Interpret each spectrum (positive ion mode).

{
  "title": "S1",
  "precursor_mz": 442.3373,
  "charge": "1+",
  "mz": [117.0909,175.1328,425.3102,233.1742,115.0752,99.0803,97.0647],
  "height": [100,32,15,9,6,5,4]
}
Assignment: [M+NH4]+ of C21H44O8, probably PPG (7), CC(O)COC(C)COC(C)COC(C)COC(C)COC(C)COC(C)CO. Class: Organooxygen compounds. Observed at 241 s.
Annotated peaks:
- 97.0647 C6H9O+
- 99.0803 C6H11O+
- 115.0752 C6H11O2+
- 117.0909 C6H13O2+
- 175.1328 C9H19O3+
- 233.1742 C12H25O4+
- 425.3102 C21H45O8+ loss of NH3
Possible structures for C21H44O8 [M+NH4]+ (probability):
- PPG (7), CC(O)COC(C)COC(C)COC(C)COC(C)COC(C)COC(C)CO (0.75)
- CC(O)COCC(C)OCC(C)OCC(C)OCC(C)OCC(C)OCC(C)O (0.04)
- other (0.21)

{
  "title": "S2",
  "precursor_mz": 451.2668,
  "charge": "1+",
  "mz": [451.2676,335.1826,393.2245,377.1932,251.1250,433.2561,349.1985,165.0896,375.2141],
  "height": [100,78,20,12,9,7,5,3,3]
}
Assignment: Not annotated. Observed at 241 s.

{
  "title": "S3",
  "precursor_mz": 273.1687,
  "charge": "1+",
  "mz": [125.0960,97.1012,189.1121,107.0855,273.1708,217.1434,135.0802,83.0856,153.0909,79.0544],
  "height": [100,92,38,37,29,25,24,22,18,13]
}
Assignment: Ion C14H25O5+, likely [M+H]+ of C14H24O5; structure open. Observed at 241 s.
Annotated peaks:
- 79.0544 C6H7+ loss of C8H18O5
- 83.0856 C6H11+ loss of C8H14O5
- 97.1012 C7H13+ loss of C7H12O5
- 107.0855 C8H11+ loss of C6H14O5
- 125.0960 C8H13O+ loss of C6H12O4
- 135.0802 C9H11O+ loss of C5H14O4
- 153.0909 C9H13O2+ loss of C5H12O3
- 189.1121 C9H17O4+ loss of C5H8O
- 217.1434 C11H21O4+ loss of C3H4O
- 273.1708 C14H25O5+ (precursor)

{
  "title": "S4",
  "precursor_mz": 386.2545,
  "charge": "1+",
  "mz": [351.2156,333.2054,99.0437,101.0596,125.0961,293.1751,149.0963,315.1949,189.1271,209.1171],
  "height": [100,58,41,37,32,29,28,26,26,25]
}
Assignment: Tentative composition C20H36NO6+. Observed at 242 s.
Annotated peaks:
- 99.0437 C5H7O2+
- 101.0596 C5H9O2+
- 125.0961 C8H13O+
- 149.0963 C10H13O+
- 189.1271 C13H17O+ loss of C7H19NO5
- 209.1171 C12H17O3+ loss of C8H19NO3
- 293.1751 C17H25O4+ loss of C3H11NO2
- 315.1949 C20H27O3+ loss of H9NO3
- 333.2054 C20H29O4+ loss of 2 H2O + NH3
- 351.2156 C20H31O5+ loss of H2O + NH3

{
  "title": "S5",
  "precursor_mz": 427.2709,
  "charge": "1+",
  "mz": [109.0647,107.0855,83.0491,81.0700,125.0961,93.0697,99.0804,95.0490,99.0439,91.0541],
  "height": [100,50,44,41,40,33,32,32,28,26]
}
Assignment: Low-mass fragments fit 125.0961 C8H13O+, 109.0647 C7H9O+, 107.0855 C8H11+, 99.0804 C6H11O+, 99.0439 C5H7O2+, 95.0490 C6H7O+, 93.0697 C7H9+, 91.0541 C7H7+, 83.0491 C5H7O+, 81.0700 C6H9+. Often a marker: 91.0541 (benzyl or tropylium); isomers are possible. Observed at 243 s.

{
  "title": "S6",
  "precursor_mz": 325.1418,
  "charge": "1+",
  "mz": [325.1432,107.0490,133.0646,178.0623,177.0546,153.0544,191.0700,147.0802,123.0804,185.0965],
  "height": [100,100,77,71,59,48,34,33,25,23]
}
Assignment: Tentative composition C20H21O4+. A better scan would help confirm this. Observed at 243 s.
Annotated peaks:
- 107.0490 C7H7O+
- 123.0804 C8H11O+
- 133.0646 C9H9O+ loss of C11H12O3
- 147.0802 C10H11O+ loss of C10H10O3
- 153.0544 C8H9O3+ loss of C12H12O
- 177.0546 C10H9O3+ loss of C10H12O
- 178.0623 C10H10O3+•
- 185.0965 C13H13O+ loss of C7H8O3
- 191.0700 C11H11O3+ loss of C9H10O
- 325.1432 C20H21O4+ (precursor)

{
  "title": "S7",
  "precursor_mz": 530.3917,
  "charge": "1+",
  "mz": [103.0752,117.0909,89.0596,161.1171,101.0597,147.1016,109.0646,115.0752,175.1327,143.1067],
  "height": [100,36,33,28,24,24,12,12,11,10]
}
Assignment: Ion C25H56NO10+, likely [M+NH4]+ of C25H52O10; structure open. A better scan would help confirm this. Observed at 244 s.
Annotated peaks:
- 89.0596 C4H9O2+
- 101.0597 C5H9O2+
- 103.0752 C5H11O2+
- 109.0646 C7H9O+
- 115.0752 C6H11O2+
- 117.0909 C6H13O2+
- 143.1067 C8H15O2+
- 147.1016 C7H15O3+
- 161.1171 C8H17O3+
- 175.1327 C9H19O3+

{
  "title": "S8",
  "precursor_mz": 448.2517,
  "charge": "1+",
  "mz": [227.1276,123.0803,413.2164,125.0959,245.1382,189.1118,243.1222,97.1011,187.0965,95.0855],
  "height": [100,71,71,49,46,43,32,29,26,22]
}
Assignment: Tentative composition C21H38NO9+. Observed at 245 s.
Annotated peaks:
- 95.0855 C7H11+
- 97.1011 C7H13+
- 123.0803 C8H11O+
- 125.0959 C8H13O+
- 187.0965 C9H15O4+
- 189.1118 C9H17O4+
- 227.1276 C12H19O4+
- 243.1222 C12H19O5+
- 245.1382 C12H21O5+
- 413.2164 C21H33O8+ loss of H2O + NH3

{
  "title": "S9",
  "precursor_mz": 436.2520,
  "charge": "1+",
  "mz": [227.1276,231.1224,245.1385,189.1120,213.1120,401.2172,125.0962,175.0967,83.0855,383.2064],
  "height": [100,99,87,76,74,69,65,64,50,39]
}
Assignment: Tentative composition C20H38NO9+. Observed at 245 s.
Annotated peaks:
- 83.0855 C6H11+
- 125.0962 C8H13O+
- 175.0967 C8H15O4+
- 189.1120 C9H17O4+
- 213.1120 C11H17O4+
- 227.1276 C12H19O4+
- 231.1224 C11H19O5+
- 245.1385 C12H21O5+ loss of C8H17NO4
- 383.2064 C20H31O7+ loss of 2 H2O + NH3
- 401.2172 C20H33O8+ loss of H2O + NH3

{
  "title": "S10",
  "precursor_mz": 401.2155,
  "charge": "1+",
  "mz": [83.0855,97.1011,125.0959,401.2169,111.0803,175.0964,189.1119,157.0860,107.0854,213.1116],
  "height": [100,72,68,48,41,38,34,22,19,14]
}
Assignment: Tentative composition C20H33O8+. Observed at 246 s.
Annotated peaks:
- 83.0855 C6H11+
- 97.1011 C7H13+
- 107.0854 C8H11+
- 111.0803 C7H11O+
- 125.0959 C8H13O+
- 157.0860 C8H13O3+
- 175.0964 C8H15O4+
- 189.1119 C9H17O4+
- 213.1116 C11H17O4+ loss of C9H16O4
- 401.2169 C20H33O8+ (precursor)

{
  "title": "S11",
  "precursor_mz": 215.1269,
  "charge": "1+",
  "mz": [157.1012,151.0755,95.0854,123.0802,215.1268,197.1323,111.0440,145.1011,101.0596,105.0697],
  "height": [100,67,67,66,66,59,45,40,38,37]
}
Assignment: Ion C11H19O4+, likely [M+H]+ of C11H18O4; structure open. Observed at 246 s.
Annotated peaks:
- 95.0854 C7H11+ loss of C4H8O4
- 101.0596 C5H9O2+ loss of C6H10O2
- 105.0697 C8H9+ loss of C3H10O4
- 111.0440 C6H7O2+ loss of C5H12O2
- 123.0802 C8H11O+ loss of C3H8O3
- 151.0755 C9H11O2+ loss of C2H8O2
- 215.1268 C11H19O4+ (precursor)

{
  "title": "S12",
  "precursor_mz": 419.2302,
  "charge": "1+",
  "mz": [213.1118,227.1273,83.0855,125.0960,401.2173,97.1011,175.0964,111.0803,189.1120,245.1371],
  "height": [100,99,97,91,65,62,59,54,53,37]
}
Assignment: Low-mass fragments fit 125.0960 C8H13O+, 111.0803 C7H11O+, 97.1011 C7H13+, 83.0855 C6H11+. Ranked ion formulas (unconfirmed): C19H36N2O6P+, score 0.12. Observed at 247 s.

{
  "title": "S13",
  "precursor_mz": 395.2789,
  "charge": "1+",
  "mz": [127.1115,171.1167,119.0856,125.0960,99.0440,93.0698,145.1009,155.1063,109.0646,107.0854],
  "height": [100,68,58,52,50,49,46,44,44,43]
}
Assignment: Ion C23H39O5+, likely [M+H]+ of C23H38O5; structure open. A better scan would help confirm this. Observed at 247 s.
Annotated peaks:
- 93.0698 C7H9+
- 99.0440 C5H7O2+
- 107.0854 C8H11+
- 109.0646 C7H9O+
- 119.0856 C9H11+
- 125.0960 C8H13O+
- 127.1115 C8H15O+
- 145.1009 C11H13+
- 155.1063 C9H15O2+
- 171.1167 C13H15+

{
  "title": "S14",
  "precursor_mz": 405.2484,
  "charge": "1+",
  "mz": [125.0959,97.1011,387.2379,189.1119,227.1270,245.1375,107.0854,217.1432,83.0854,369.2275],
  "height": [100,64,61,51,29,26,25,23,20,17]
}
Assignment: Tentative composition C20H37O8+. Observed at 251 s.
Annotated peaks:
- 83.0854 C6H11+
- 97.1011 C7H13+
- 107.0854 C8H11+
- 125.0959 C8H13O+
- 189.1119 C9H17O4+
- 217.1432 C11H21O4+ loss of C9H16O4
- 227.1270 C12H19O4+ loss of C8H18O4
- 245.1375 C12H21O5+ loss of C8H16O3
- 369.2275 C20H33O6+ loss of 2 H2O
- 387.2379 C20H35O7+ loss of H2O

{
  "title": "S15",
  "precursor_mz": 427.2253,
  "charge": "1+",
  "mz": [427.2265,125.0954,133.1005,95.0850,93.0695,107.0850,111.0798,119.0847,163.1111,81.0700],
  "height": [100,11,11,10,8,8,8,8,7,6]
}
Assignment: Tentative composition C24H36KO4+. A better scan would help confirm this. Observed at 252 s.
Annotated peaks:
- 81.0700 C6H9+
- 93.0695 C7H9+
- 95.0850 C7H11+
- 107.0850 C8H11+
- 111.0798 C7H11O+
- 119.0847 C9H11+
- 125.0954 C8H13O+
- 133.1005 C10H13+
- 163.1111 C11H15O+
- 427.2265 C24H36KO4+ (precursor)

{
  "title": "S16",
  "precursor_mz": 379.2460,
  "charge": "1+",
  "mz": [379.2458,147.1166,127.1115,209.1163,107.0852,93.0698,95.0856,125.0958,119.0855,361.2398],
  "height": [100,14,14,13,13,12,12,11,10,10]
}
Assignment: Ion C22H35O5+, likely [M+H]+ of C22H34O5; structure open. Observed at 253 s.
Annotated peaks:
- 93.0698 C7H9+
- 95.0856 C7H11+
- 107.0852 C8H11+
- 119.0855 C9H11+
- 125.0958 C8H13O+
- 127.1115 C8H15O+
- 147.1166 C11H15+
- 209.1163 C12H17O3+ loss of C10H18O2
- 379.2458 C22H35O5+ (precursor)

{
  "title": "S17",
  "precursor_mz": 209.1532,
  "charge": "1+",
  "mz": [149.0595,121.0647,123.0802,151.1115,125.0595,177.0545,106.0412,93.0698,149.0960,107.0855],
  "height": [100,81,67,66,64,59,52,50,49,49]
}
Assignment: Composition C13H21O2+; not identified further. Observed at 253 s.
Annotated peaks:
- 93.0698 C7H9+ loss of C6H12O2
- 106.0412 C7H6O+•
- 107.0855 C8H11+ loss of C5H10O2
- 121.0647 C8H9O+ loss of C5H12O
- 123.0802 C8H11O+ loss of C5H10O
- 125.0595 C7H9O2+ loss of C6H12
- 149.0960 C10H13O+ loss of C3H8O
- 151.1115 C10H15O+ loss of C3H6O

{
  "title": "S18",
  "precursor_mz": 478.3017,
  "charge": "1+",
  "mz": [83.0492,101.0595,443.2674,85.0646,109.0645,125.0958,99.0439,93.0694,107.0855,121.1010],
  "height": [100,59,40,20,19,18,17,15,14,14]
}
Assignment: Tentative composition C23H44NO9+. Observed at 255 s.
Annotated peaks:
- 83.0492 C5H7O+
- 85.0646 C5H9O+
- 93.0694 C7H9+
- 99.0439 C5H7O2+
- 101.0595 C5H9O2+
- 107.0855 C8H11+
- 109.0645 C7H9O+
- 121.1010 C9H13+
- 125.0958 C8H13O+

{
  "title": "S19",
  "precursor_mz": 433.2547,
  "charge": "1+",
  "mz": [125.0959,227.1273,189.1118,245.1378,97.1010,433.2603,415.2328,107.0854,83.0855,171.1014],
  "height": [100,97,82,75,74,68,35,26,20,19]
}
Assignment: Low-mass fragments fit 171.1014 C9H15O3+, 125.0959 C8H13O+, 107.0854 C8H11+, 97.1010 C7H13+, 83.0855 C6H11+. Ranked ion formulas (unconfirmed): C20H37N2O8+, score 0.14. Observed at 257 s.

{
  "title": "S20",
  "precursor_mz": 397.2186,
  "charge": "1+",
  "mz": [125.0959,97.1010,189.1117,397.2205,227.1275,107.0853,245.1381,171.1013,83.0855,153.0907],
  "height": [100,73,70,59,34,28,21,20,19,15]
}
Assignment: Low-mass fragments fit 171.1013 C9H15O3+, 125.0959 C8H13O+, 107.0853 C8H11+, 97.1010 C7H13+, 83.0855 C6H11+. Ranked ion formulas (unconfirmed): C19H34NaO7+, score 0.27. Observed at 257 s.

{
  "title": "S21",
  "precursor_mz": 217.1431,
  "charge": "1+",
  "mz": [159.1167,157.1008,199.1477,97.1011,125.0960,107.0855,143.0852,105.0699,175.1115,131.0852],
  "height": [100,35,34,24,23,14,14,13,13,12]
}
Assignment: Ion C11H21O4+, likely [M+H]+ of C11H20O4; structure open. Observed at 258 s.

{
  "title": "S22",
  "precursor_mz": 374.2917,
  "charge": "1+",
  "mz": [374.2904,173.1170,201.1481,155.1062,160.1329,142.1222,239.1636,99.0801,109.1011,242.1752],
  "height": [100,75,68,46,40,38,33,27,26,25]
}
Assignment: Tentative composition C20H40NO5+. Observed at 259 s.
Annotated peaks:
- 99.0801 C6H11O+
- 109.1011 C8H13+
- 142.1222 C8H16NO+
- 155.1062 C9H15O2+
- 160.1329 C8H18NO2+
- 173.1170 C9H17O3+
- 201.1481 C11H21O3+ loss of C9H19NO2
- 242.1752 C13H24NO3+ loss of C7H16O2
- 374.2904 C20H40NO5+ (precursor)

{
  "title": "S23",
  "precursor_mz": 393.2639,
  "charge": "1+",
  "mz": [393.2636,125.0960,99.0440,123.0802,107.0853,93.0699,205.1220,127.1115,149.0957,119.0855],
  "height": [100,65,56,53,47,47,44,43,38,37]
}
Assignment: Tentative composition C23H37O5+. A better scan would help confirm this. Observed at 261 s.
Annotated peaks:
- 93.0699 C7H9+
- 99.0440 C5H7O2+
- 107.0853 C8H11+
- 119.0855 C9H11+
- 123.0802 C8H11O+
- 125.0960 C8H13O+
- 127.1115 C8H15O+
- 149.0957 C10H13O+
- 205.1220 C13H17O2+ loss of C10H20O3
- 393.2636 C23H37O5+ (precursor)

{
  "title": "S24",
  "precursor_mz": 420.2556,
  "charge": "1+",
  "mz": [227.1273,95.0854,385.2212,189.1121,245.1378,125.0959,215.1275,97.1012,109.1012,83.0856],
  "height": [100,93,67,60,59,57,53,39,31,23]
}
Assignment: Low-mass fragments fit 125.0959 C8H13O+, 109.1012 C8H13+, 97.1012 C7H13+, 95.0854 C7H11+, 83.0856 C6H11+. Observed at 261 s.

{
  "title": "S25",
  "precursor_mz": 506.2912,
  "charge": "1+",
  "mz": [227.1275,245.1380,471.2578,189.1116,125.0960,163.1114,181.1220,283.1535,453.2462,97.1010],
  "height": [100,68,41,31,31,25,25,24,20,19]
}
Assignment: Low-mass fragments fit 163.1114 C11H15O+, 125.0960 C8H13O+, 97.1010 C7H13+. Ranked ion formulas (unconfirmed): C28H44NO5S+, score 0.30. Observed at 262 s.

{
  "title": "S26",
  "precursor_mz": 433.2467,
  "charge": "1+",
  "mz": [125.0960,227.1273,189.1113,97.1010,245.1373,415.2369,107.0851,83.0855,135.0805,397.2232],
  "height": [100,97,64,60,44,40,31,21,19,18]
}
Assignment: Reads as magnesium adduct ion (MgC18H39N3O5S+). Observed at 262 s.

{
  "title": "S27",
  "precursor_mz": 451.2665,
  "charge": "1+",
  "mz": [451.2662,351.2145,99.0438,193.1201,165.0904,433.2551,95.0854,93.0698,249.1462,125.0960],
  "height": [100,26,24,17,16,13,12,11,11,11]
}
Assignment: Mass differences fit H2O to 433.2551. Ranked ion formulas (unconfirmed): C23H40NaO7+, score 0.67. Top candidate: [M+Na]+ of C23H40O7. Assuming C23H40NaO7+: fragments: 433.2551 C23H38NaO6+, 351.2145 C18H32NaO5+, 249.1462 C13H22NaO3+, 193.1201 C10H18NaO2+, 165.0904 C10H13O2+, 125.0960 C8H13O+, 99.0438 C5H7O2+, 95.0854 C7H11+, 93.0698 C7H9+. Observed at 264 s.

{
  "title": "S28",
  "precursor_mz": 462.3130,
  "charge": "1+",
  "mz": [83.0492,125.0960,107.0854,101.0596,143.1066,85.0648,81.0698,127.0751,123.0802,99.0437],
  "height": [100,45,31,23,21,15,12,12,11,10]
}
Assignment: Low-mass fragments fit 143.1066 C8H15O2+, 127.0751 C7H11O2+, 125.0960 C8H13O+, 123.0802 C8H11O+, 107.0854 C8H11+, 101.0596 C5H9O2+, 99.0437 C5H7O2+, 85.0648 C5H9O+, 83.0492 C5H7O+, 81.0698 C6H9+. Ranked ion formulas (unconfirmed): C27H45NO3P+, score 0.17. Observed at 265 s.

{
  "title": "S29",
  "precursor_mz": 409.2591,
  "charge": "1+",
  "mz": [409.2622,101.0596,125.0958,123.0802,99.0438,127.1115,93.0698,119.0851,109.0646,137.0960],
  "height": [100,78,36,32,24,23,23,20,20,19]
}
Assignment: Ranked ion formulas (unconfirmed): C23H37O6+, score 0.85; C24H33N4O2+, score 0.15. Assuming C23H37O6+: assigned ions: 137.0960 C9H13O+, 127.1115 C8H15O+, 125.0958 C8H13O+, 123.0802 C8H11O+, 119.0851 C9H11+, 109.0646 C7H9O+, 101.0596 C5H9O2+, 99.0438 C5H7O2+, 93.0698 C7H9+. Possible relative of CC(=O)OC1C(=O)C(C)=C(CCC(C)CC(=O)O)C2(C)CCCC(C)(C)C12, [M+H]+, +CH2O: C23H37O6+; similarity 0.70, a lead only. Observed at 265 s.

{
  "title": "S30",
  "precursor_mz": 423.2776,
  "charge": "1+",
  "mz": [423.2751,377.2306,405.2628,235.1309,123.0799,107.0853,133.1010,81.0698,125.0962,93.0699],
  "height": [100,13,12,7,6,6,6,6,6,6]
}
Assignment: Low-mass fragments fit 133.1010 C10H13+, 125.0962 C8H13O+, 107.0853 C8H11+, 93.0699 C7H9+, 81.0698 C6H9+. Observed at 266 s.

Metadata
Species named by the depositors: Homo sapiens
Instrument: Q Exactive
Material: surface swab
Extract: ethanol
Setting: house
Title: Homechem LCMS data
